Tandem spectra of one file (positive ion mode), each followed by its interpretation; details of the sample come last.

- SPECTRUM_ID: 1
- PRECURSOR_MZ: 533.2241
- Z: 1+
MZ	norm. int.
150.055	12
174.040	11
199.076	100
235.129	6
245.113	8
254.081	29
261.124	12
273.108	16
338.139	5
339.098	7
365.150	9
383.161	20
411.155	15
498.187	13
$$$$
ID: Neutral losses: H2O + NH3 to 498.187. It comes off at 0.9 min.

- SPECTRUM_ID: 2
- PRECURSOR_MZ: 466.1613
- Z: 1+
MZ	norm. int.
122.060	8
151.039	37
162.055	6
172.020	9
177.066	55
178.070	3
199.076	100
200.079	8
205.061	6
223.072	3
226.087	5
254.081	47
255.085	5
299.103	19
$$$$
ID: Ranked ion formulas (unconfirmed): C24H24N3O7+ (97% of fragment height). It comes off at 1.0 min.

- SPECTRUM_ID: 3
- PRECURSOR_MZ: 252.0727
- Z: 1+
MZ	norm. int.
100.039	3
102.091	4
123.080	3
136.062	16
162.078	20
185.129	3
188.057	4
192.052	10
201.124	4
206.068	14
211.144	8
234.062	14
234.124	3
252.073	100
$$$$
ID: Neutral losses: H2O to 234.062, CH2O2 to 206.068, C2H4O2 to 192.052, CH2O2 + H2O to 188.057. [M+H]+ of C9H9N5O4; best candidate, uncertain: 2-(9H-purin-6-ylamino)butanedioic acid, O=C(O)CC(Nc1ncnc2[nH]cnc12)C(=O)O. Likely class: Carboxylic acids and derivatives. It comes off at 0.7 min.
Chance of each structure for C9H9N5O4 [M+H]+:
2-(9H-purin-6-ylamino)butanedioic acid, O=C(O)CC(Nc1ncnc2[nH]cnc12)C(=O)O: 0.66
not listed: 0.34

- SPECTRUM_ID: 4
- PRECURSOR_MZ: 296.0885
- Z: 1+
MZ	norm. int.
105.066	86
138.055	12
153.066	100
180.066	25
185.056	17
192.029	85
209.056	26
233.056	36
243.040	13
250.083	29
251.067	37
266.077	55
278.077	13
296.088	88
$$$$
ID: Neutral losses: H2O to 278.077, CH2O to 266.077, CH3NO to 251.067, CH2O2 to 250.083. Tentative composition C12H14N3O6+. It comes off at 0.6 min.

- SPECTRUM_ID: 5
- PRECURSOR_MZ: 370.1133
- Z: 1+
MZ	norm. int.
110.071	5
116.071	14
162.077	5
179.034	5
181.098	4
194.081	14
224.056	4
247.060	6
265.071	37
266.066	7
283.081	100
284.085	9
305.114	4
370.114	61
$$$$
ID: Neutral losses: C6H8O6 to 194.081. Low-mass fragments fit 116.071 C5H10NO2+. It comes off at 0.6 min.

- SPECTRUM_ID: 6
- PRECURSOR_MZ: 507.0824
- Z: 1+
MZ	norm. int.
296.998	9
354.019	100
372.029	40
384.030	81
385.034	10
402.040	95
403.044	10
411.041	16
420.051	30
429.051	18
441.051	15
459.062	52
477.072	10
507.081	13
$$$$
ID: Neutral losses: CH2O to 477.072. Ranked ion formulas (unconfirmed): C20H19N4O10S+ (94% of fragment height). It comes off at 1.0 min.

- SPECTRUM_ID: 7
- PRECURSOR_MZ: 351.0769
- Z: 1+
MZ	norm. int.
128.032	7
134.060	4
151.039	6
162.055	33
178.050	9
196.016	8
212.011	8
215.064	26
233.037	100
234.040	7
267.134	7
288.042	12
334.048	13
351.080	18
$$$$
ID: Ranked ion formulas (unconfirmed): C13H20ClN2O5S+ (85% of fragment height). It comes off at 0.8 min.

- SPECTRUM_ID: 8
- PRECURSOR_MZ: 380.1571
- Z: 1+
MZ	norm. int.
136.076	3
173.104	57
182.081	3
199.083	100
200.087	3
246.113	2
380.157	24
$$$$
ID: Not annotated. It comes off at 0.9 min.

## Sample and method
Species: Streptomyces sp.
MS platform: Q Exactive
Preparation in this study: Strains grown 14 days at 28 C on solid ISP-2 in 96-deep-well plates, extracted with methanol by sonication, dried, redissolved in 50% methanol. Kinetex C18 UHPLC, Q Exactive, positive mode DDA.
Study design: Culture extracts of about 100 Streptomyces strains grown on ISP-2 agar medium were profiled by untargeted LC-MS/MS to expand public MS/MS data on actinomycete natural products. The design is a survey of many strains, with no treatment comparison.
Sample metadata: material: culture extract; time: 14 days; extract: methanol; medium: ISP-2 agar; method: C18 reversed phase, positive mode DDA, Q Exactive
Dataset: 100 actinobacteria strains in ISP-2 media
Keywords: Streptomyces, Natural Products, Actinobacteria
